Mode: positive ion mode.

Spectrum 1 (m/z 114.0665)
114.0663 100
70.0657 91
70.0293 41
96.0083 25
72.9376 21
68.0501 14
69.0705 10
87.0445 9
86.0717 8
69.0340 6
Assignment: Best ion formula, uncertain: C4H8N3O+. Elutes at 127 s.

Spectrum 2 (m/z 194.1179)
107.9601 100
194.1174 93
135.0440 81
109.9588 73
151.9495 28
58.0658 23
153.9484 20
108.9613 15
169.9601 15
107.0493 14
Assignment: Likely formula C11H15NO2 ([M+H]+, ion C11H16NO2+). Some main peaks are unassigned, so the spectrum may be mixed. Elutes at 133 s.

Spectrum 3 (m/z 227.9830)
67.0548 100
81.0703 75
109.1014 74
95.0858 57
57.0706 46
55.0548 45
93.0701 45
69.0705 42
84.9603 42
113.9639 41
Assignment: Reads as iron adduct ion (FeC6H8N2O4+). A better scan would help confirm this. Elutes at 127 s.

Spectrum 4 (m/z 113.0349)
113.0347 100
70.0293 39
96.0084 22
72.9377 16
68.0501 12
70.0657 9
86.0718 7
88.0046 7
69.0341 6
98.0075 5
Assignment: Tentatively Uracil, O=c1cc[nH]c(=O)[nH]1 (C4H4N2O2, [M+H]+). Elutes at 130 s.

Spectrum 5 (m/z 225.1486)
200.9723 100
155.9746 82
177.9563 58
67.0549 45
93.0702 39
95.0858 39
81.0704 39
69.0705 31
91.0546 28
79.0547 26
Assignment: Fragments with one fitting formula: 95.0858 C7H11+, 93.0702 C7H9+, 91.0546 C7H7+, 81.0704 C6H9+, 79.0547 C6H7+, 69.0705 C5H9+, 67.0549 C5H7+. Possible markers: 91.0546 (benzyl or tropylium). Formula: undetermined. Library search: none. Elutes at 135 s.

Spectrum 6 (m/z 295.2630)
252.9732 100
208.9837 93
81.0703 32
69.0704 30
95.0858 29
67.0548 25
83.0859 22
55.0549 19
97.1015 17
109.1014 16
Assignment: Composition C19H35O2+; not identified further. Elutes at 127 s.
Annotated peaks: 109.1014 C8H13+; 97.1015 C7H13+; 95.0858 C7H11+; 83.0859 C6H11+; 81.0703 C6H9+; 69.0704 C5H9+; 67.0548 C5H7+; 55.0549 C4H7+

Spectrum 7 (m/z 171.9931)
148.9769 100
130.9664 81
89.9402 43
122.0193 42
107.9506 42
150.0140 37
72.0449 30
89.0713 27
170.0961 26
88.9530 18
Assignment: Reads as iron adduct ion (FeC4H8N2O2+). A better scan would help confirm this. Elutes at 134 s.

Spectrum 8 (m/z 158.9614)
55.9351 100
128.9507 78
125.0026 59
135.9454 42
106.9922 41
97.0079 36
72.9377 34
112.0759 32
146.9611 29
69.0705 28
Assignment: Reads as iron adduct ion (FeC3H5NO3+). Elutes at 138 s.

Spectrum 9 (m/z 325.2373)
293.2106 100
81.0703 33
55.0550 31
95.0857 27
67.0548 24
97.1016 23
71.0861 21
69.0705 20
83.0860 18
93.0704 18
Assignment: Composition C19H33O4+; not identified further. Elutes at 129 s.
Annotated peaks: 97.1016 C7H13+; 95.0857 C7H11+; 93.0704 C7H9+; 83.0860 C6H11+; 81.0703 C6H9+; 71.0861 C5H11+; 69.0705 C5H9+; 67.0548 C5H7+; 55.0550 C4H7+

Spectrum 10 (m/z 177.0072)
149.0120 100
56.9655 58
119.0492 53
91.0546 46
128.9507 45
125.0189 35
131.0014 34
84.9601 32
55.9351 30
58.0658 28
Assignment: Reads as metal adduct ion. Elutes at 134 s.

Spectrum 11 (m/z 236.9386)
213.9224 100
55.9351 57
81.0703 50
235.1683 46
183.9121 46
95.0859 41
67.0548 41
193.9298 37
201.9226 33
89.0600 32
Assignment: Formula: undetermined. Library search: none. Elutes at 128 s.

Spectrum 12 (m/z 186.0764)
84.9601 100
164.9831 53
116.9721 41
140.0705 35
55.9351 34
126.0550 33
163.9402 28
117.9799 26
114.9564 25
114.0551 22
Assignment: Composition C8H12NO4+; not identified further. A better scan would help confirm this. Some main peaks are unassigned, so the spectrum may be mixed. Elutes at 139 s.

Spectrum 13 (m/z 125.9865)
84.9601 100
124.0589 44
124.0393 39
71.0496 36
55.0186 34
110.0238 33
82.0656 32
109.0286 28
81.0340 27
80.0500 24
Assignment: Formula: undetermined. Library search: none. Elutes at 133 s.

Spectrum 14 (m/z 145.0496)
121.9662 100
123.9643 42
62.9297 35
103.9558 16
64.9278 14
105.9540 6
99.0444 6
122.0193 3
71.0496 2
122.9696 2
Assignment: Composition C6H9O4+; not identified further. Some main peaks are unassigned, so the spectrum may be mixed. Elutes at 135 s.

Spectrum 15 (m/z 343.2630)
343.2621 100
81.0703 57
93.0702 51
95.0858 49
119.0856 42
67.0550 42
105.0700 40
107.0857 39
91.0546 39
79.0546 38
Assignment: Fragments with one fitting formula: 119.0856 C9H11+, 107.0857 C8H11+, 105.0700 C8H9+, 95.0858 C7H11+, 93.0702 C7H9+, 91.0546 C7H7+, 81.0703 C6H9+, 79.0546 C6H7+. Possible markers: 91.0546 (benzyl or tropylium). Formula: undetermined. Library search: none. Elutes at 135 s.

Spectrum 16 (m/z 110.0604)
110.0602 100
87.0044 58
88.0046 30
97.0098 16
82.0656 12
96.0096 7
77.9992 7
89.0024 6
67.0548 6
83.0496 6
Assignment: Composition C6H8NO+; not identified further. A better scan would help confirm this. Elutes at 127 s.

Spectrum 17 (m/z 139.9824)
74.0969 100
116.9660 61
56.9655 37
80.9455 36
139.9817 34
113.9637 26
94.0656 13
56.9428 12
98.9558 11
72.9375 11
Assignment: Reads as inorganic or metal-containing ion. Elutes at 129 s.

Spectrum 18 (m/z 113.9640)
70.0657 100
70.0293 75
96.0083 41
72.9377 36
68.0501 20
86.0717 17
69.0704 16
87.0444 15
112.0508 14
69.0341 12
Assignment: Reads as iron adduct ion (FeC2H4NO+). A better scan would help confirm this. Elutes at 129 s.

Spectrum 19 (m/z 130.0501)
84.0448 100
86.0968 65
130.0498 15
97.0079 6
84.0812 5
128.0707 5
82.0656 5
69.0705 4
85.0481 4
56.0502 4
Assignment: [M+H]+ of C5H7NO3; probably Pyroglutamic acid, O=C1CCC(C(=O)O)N1 or a near isomer. Likely class: Carboxylic acids and derivatives. Elutes at 129 s.
Chance of each structure for C5H7NO3 [M+H]+: 0.39 Pyroglutamic acid, O=C1CCC(C(=O)O)N1; 0.03 4-hydroxy-2,3-dihydro-1H-pyrrole-2-carboxylic acid, O=C(O)C1CC(O)=CN1; 0.58 none of these
Annotated peaks: 130.0498 C5H8NO3+ precursor; 84.0448 C4H6NO+ (CH2O2 lost)

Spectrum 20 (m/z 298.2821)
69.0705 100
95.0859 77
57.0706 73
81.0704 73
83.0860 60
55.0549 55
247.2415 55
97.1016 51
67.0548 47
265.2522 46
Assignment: Best ion formula, uncertain: C19H37O2+. What was isolated is the M+1 isotope of that ion. Elutes at 139 s.

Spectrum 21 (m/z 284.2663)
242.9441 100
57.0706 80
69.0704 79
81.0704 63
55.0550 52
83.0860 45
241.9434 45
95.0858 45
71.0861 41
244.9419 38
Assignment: Best ion formula, uncertain: C18H35O2+. What was isolated is the M+1 isotope of that ion. Elutes at 127 s.

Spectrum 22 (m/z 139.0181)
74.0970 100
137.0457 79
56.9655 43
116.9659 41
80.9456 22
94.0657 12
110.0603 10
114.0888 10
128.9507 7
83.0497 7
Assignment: Reads as inorganic or metal-containing ion. A better scan would help confirm this. Elutes at 133 s.

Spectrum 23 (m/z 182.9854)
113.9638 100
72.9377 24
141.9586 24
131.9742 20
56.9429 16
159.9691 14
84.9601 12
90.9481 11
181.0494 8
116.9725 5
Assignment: Reads as iron adduct ion (FeC5H7N2O2+). Elutes at 132 s.

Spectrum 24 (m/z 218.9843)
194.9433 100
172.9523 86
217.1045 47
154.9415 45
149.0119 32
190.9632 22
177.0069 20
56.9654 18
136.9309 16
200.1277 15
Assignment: Reads as inorganic or metal-containing ion. A better scan would help confirm this. Elutes at 130 s.

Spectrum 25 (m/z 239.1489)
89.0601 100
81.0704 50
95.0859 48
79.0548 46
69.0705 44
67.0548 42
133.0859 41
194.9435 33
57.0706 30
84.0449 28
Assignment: Fragments with one fitting formula: 133.0859 C6H13O3+, 89.0601 C4H9O2+, 84.0449 C4H6NO+, 81.0704 C6H9+, 79.0548 C6H7+, 69.0705 C5H9+, 67.0548 C5H7+. Possible markers: 133.0859 (polyethylene glycol unit), 89.0601 (polyethylene glycol unit), 84.0449 (glutamate or glutamine fragment). Formula: undetermined. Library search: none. Elutes at 140 s.

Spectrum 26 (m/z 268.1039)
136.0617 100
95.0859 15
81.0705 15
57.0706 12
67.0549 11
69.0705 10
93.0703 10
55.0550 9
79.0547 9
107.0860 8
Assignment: [M+H]+ of C10H13N5O4; probably Adenosine, Nc1ncnc2c1ncn2C1OC(CO)C(O)C1O or a near isomer. Elutes at 140 s.
Chance of each structure for C10H13N5O4 [M+H]+: 0.37 Adenosine, Nc1ncnc2c1ncn2C1OC(CO)C(O)C1O; 0.63 none of these
Annotated peaks: 136.0617 C5H6N5+; 95.0859 C7H11+; 93.0703 C7H9+; 81.0705 C6H9+; 79.0547 C6H7+; 69.0705 C5H9+; 67.0549 C5H7+; 57.0706 C4H9+; 55.0550 C4H7+

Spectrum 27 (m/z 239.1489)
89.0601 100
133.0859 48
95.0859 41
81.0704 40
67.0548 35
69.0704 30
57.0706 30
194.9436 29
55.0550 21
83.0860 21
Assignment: Best ion formula, uncertain: C10H23O6+. Elutes at 128 s.
Annotated peaks: 133.0859 C6H13O3+; 95.0859 C7H11+; 89.0601 C4H9O2+; 83.0860 C6H11+; 81.0704 C6H9+; 69.0704 C5H9+; 67.0548 C5H7+; 57.0706 C4H9+; 55.0550 C4H7+

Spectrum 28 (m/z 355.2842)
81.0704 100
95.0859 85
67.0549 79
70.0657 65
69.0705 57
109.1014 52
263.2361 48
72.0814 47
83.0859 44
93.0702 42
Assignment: Fragments with one fitting formula: 109.1014 C8H13+, 95.0859 C7H11+, 93.0702 C7H9+, 83.0859 C6H11+, 81.0704 C6H9+, 72.0814 C4H10N+, 70.0657 C4H8N+, 69.0705 C5H9+, 67.0549 C5H7+. Possible markers: 70.0657 (proline immonium). Formula: undetermined. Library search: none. Elutes at 132 s.

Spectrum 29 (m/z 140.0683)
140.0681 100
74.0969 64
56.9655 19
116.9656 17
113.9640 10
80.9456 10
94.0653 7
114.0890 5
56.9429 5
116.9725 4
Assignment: Reads as inorganic or metal-containing ion. A better scan would help confirm this. Elutes at 135 s.

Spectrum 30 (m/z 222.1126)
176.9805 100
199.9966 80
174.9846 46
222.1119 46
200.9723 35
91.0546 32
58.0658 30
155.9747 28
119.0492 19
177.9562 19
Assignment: Best ion formula, uncertain: C12H16NO3+. This ion alone may not settle the call. Some main peaks are unassigned, so the spectrum may be mixed. Elutes at 136 s.

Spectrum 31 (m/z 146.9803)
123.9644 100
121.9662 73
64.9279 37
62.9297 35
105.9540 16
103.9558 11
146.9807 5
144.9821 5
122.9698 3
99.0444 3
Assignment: Reads as inorganic or metal-containing ion. Elutes at 138 s.

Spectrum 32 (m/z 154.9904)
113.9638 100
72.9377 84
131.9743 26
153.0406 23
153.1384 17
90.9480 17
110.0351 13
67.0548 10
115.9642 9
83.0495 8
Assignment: Reads as iron adduct ion (FeC4H7N2O+). Elutes at 133 s.

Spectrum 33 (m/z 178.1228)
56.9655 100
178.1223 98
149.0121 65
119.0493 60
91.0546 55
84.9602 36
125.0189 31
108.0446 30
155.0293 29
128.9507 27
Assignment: Best ion formula, uncertain: C11H16NO+. A better scan would help confirm this. Elutes at 139 s.

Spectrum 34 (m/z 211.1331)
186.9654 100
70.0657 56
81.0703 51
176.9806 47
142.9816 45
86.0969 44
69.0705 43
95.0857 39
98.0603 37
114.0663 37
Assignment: Fragments with one fitting formula: 95.0857 C7H11+, 86.0969 C5H12N+, 81.0703 C6H9+, 69.0705 C5H9+. Possible markers: 86.0969 (leucine or isoleucine immonium). Formula: undetermined. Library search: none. Elutes at 131 s.

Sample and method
Mass spectrometer: Q Exactive Plus
Study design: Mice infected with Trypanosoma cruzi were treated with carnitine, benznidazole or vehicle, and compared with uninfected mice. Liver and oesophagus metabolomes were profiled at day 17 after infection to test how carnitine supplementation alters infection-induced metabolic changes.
Run type: blank
Method: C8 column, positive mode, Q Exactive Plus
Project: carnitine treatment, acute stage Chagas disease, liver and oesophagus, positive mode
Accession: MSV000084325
